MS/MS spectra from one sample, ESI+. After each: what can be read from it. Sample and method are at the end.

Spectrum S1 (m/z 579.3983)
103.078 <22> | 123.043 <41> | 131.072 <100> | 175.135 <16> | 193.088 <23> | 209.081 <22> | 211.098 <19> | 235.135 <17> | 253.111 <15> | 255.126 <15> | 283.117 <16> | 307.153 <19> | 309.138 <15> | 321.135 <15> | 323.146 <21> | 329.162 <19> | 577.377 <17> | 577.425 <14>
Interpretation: No confident formula. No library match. RT = 8.3 min

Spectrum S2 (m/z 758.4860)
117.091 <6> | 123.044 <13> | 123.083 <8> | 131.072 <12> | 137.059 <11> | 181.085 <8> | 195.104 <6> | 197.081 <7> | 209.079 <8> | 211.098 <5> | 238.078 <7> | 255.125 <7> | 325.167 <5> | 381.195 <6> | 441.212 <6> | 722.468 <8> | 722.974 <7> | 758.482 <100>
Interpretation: Fragments with one fitting formula: 123.044 C7H7O2+, 117.091 C6H13O2+. No confident formula. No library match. RT = 8.3 min

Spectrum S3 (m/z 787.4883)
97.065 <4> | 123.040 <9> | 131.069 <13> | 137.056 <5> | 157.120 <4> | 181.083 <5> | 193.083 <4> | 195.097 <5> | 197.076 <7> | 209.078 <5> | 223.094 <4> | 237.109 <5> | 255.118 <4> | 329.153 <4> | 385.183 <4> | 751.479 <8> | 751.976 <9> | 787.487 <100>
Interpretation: Fragments with one fitting formula: 97.065 C6H9O+. No confident formula. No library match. RT = 8.5 min

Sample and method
Sample origin: Homo sapiens
MS platform: maXis
This injection: method: C18 RP-UHPLC, positive ESI, Bruker maXis Impact HD; extract: 90% ethanol, resuspended in 50% methanol; material: feces (swab extract)
Dataset: feeding study
Accession: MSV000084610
